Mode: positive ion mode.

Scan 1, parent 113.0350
113.0351 100 C4H5N2O2+ precursor
70.0296 39 C3H4NO+
96.0087 23 C4H2NO2+
67.0551 5
69.0344 4
70.0660 4
71.0500 3
95.0247 3 C4H3N2O+
96.0451 3
95.0499 2
68.0503 2
56.9656 2
57.0344 2 C3H5O+
85.0655 2
95.0862 1
90.0015 1
[M+H]+ of C4H4N2O2, probably Uracil, O=c1cc[nH]c(=O)[nH]1. Likely class: Diazines. Confidence 0.78. RT 0.5 min.
Ranked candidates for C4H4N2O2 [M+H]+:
  Uracil, O=c1cc[nH]c(=O)[nH]1 (78%)
  not listed (22%)

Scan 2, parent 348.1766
86.0972 100 C5H12N+
243.1346 38 C11H19N2O4+
215.1396 27 C10H19N2O3+
217.0827 15 C8H13N2O5+
106.0506 14 C3H8NO3+
84.0452 11 C4H6NO+
102.0556 10 C4H8NO2+
69.0708 8 C5H9+
235.0932 5 C8H15N2O6+
199.0726 4
Tentatively Ile-Glu-Ser, CCC(C)C(N)C(=O)NC(CCC(=O)O)C(=O)NC(CO)C(=O)O or a related isomer (C14H25N3O7, [M+H]+). Likely class: Polypeptides. Confidence 0.58. RT 0.5 min.
Ranked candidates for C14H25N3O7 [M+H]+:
  Ile-Glu-Ser, CCC(C)C(N)C(=O)NC(CCC(=O)O)C(=O)NC(CO)C(=O)O (58%)
  Leu-Glu-Ser, CC(C)CC(N)C(=O)NC(CCC(=O)O)C(=O)NC(CO)C(=O)O (5%)
  not listed (37%)

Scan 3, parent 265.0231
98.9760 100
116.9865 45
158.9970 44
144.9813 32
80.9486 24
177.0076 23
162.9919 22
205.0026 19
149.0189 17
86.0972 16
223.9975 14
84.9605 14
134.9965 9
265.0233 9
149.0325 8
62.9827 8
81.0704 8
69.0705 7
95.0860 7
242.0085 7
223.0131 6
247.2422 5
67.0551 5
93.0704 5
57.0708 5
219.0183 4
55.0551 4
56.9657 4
Reads as calcium adduct ion (CaC7H13O8+). A better scan would help confirm this. Confidence 0.90. RT 0.5 min.

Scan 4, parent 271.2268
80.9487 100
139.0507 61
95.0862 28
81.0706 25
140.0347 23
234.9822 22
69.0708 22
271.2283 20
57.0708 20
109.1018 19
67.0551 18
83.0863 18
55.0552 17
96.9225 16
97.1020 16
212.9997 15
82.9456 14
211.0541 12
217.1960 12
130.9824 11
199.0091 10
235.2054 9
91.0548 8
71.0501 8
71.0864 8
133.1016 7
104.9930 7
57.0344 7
Tentative composition C16H31O3+. Some main peaks are unassigned, so the spectrum may be mixed. RT 0.5 min.

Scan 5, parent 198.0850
58.0661 100 C3H8N+
198.0867 61 C6H13N3NaO3+ precursor
140.1440 34
153.0645 29 C5H10N2NaO2+
154.0320 25
95.0609 20 C5H7N2+
128.0163 20
138.0533 17 C5H9NNaO2+
181.0591 14 C6H10N2NaO3+
70.0736 14
110.0721 13 C5H8N3+
85.0292 10 C4H5O2+
127.0128 10 C2H4N2NaO3+
174.9917 10
55.9354 9
180.0479 8
139.0161 8
86.0973 8 C5H12N+
174.9700 7
143.0815 7 C6H11N2O2+
193.0038 7
91.0550 7
154.1343 7
153.0287 6 C4H6N2NaO3+
152.0820 6
129.9861 6
60.0818 6 C3H10N+
55.0552 6 C4H7+
[M+Na]+ of C6H13N3O3, probably Citrulline, NC(=O)NCCCC(N)C(=O)O. Likely class: Carboxylic acids and derivatives. A better scan would help confirm this. Confidence 0.81. RT 0.5 min.
Ranked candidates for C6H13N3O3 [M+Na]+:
  Citrulline, NC(=O)NCCCC(N)C(=O)O (81%)
  not listed (19%)

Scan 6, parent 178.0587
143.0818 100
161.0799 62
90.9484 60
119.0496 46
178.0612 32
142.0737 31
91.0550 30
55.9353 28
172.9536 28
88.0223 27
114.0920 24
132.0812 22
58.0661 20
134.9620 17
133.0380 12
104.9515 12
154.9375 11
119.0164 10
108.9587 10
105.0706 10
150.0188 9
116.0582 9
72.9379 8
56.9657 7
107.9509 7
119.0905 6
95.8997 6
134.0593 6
The ion is C6H9N3NaO2+. This ion alone may not settle the call. Some main peaks are unassigned, so the spectrum may be mixed. RT 0.5 min.

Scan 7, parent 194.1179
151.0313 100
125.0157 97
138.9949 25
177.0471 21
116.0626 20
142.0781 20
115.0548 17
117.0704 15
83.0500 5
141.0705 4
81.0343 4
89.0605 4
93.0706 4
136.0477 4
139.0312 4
Tentative composition C11H16NO2+. Some main peaks are unassigned, so the spectrum may be mixed. RT 0.5 min.

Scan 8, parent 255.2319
80.9486 100
69.0707 60 C5H9+
57.0708 49 C4H9+
81.0707 46 C6H9+
83.0863 43 C6H11+
55.0551 41 C4H7+
219.2109 36
95.0862 32 C7H11+
67.0551 30 C5H7+
97.1019 27 C7H13+
71.0864 26 C5H11+
93.0706 26 C7H9+
121.1016 24 C9H13+
135.1172 23 C10H15+
107.0862 22 C8H11+
255.2324 21 C16H31O2+ precursor
97.0654 21 C6H9O+
149.1328 19
237.2215 19
123.0557 19
79.0550 13 C6H7+
123.1176 13 C9H15+
109.1016 13 C8H13+
139.1121 13 C9H15O+
163.1484 12
85.1018 11 C6H13+
152.0349 11
138.9069 10
The ion is C16H31O2+. Likely class: Fatty Acyls. Confidence 1.00. RT 0.5 min.

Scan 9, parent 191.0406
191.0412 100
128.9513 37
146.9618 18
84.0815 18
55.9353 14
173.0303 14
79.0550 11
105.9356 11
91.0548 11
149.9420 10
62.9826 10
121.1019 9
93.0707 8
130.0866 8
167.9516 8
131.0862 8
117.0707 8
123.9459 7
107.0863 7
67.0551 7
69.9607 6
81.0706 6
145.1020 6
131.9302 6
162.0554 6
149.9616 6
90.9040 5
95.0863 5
Precursor loses H2O to 173.0303. Low-mass fragments fit 117.0707 C9H9+. No formula scored well. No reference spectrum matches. RT 0.5 min.

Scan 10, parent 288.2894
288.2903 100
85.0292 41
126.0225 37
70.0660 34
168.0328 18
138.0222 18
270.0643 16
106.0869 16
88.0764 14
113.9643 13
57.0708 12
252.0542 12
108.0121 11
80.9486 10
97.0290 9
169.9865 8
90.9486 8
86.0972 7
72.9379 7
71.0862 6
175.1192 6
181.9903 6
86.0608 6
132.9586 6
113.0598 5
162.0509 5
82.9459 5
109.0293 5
The ion is C17H38NO2+. RT 0.5 min.

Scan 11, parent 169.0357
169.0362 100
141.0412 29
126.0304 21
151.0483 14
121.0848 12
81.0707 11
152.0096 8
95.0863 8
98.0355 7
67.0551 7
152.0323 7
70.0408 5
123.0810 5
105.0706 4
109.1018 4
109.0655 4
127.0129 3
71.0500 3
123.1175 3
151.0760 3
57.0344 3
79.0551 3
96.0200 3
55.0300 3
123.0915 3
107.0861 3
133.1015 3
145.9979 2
[M+H]+ of C5H4N4O3; best candidate, uncertain: Uric acid, O=c1[nH]c(=O)c2[nH]c(O)nc2[nH]1. RT 0.5 min.

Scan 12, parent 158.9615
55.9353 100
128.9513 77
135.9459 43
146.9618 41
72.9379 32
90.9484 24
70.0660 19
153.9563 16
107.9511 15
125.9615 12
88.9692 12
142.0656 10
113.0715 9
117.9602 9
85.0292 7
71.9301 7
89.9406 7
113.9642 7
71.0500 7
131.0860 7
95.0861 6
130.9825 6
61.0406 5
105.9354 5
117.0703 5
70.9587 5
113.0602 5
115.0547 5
Reads as inorganic or metal-containing ion. Confidence 0.80. RT 0.5 min.

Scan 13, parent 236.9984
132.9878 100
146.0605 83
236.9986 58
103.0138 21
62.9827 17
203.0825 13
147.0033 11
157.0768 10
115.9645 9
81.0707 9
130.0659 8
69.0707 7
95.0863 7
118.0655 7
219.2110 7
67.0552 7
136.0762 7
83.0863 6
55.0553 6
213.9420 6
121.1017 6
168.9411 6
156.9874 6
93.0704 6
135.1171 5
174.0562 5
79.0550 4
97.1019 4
No formula scored well. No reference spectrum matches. RT 0.6 min.

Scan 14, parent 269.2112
163.0870 100
251.2014 38 C16H27O2+
81.0706 35 C6H9+
57.0708 29 C4H9+
95.0862 27 C7H11+
197.0752 25
69.0707 23 C5H9+
80.9487 23
211.0541 21
67.0551 21 C5H7+
93.0708 20 C7H9+
71.0864 20 C5H11+
136.0761 20
148.0638 16
164.9312 16
79.0552 16 C6H7+
55.0552 15 C4H7+
107.0861 14 C8H11+
180.0482 14
83.0863 14 C6H11+
121.1019 13 C9H13+
136.0620 12
85.1018 10 C6H13+
109.1015 10 C8H13+
121.0649 10 C8H9O+
152.0319 10
97.0651 10 C6H9O+
269.2114 9 C16H29O3+ precursor
The ion is C16H29O3+. A better scan would help confirm this. Confidence 0.95. RT 0.6 min.

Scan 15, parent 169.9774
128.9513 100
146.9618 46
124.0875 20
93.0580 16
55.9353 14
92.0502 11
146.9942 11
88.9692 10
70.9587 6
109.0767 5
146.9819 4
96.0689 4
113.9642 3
Reads as inorganic or metal-containing ion. Confidence 0.80. RT 0.6 min.

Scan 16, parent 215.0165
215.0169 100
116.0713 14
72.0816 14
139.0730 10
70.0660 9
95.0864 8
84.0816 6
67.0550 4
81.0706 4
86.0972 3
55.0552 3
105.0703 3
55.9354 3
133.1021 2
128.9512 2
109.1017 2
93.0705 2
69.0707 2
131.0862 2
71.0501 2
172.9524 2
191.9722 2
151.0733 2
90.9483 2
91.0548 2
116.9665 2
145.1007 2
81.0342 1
No formula scored well. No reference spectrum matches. RT 0.6 min.

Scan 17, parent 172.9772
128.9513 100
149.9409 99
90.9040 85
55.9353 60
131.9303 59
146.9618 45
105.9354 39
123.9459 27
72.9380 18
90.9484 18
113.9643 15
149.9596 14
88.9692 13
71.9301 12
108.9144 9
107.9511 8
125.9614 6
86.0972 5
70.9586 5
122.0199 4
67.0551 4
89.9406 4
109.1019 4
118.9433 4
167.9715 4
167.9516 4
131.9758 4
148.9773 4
Reads as inorganic or metal-containing ion. Confidence 0.80. RT 0.6 min.

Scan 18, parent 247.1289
72.0816 100 C4H10N+
118.0869 64 C5H12NO2+
84.0452 61 C4H6NO+
247.1302 32 C10H19N2O5+ precursor
184.0977 22 C9H14NO3+
130.0504 12 C5H8NO3+
230.1033 12 C10H16NO5+
55.0552 7 C4H7+
93.0707 4 C7H9+
156.1024 4
95.0863 3
81.0708 3
[M+H]+ of C10H18N2O5; best candidate, uncertain: gamma-glutamylvaline, CC(C)C(NC(=O)CCC(N)C(=O)O)C(=O)O. Likely class: Carboxylic acids and derivatives. Confidence 0.70. RT 0.6 min.
Ranked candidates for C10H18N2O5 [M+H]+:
  gamma-glutamylvaline, CC(C)C(NC(=O)CCC(N)C(=O)O)C(=O)O (70%)
  2-amino-5-[[(1S)-1-carboxybutyl]amino]-5-oxopentanoic acid, CCCC(NC(=O)CCC(N)C(=O)O)C(=O)O (4%)
  not listed (26%)

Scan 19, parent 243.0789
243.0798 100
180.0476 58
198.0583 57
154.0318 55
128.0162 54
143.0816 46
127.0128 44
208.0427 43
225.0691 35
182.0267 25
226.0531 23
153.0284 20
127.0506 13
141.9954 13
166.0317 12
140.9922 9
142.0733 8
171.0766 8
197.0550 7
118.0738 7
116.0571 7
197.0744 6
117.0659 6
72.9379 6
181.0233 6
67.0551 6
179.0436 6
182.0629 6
Reads as iron adduct ion (FeC9H19N2O2+). Confidence 0.82. RT 0.6 min.

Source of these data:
Sample origin: Mus musculus
Instrument: Q Exactive Plus
Preparation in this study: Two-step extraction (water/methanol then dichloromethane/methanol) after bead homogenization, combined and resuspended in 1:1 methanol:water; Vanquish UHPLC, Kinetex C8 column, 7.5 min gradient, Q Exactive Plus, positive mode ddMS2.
Latitude and longitude as deposited: 35.19 N, 97.44 W
Extract: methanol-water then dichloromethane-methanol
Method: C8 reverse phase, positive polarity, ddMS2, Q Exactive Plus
Material: plasma
Health: influenza
Treatment: influenza A virus infection
Project: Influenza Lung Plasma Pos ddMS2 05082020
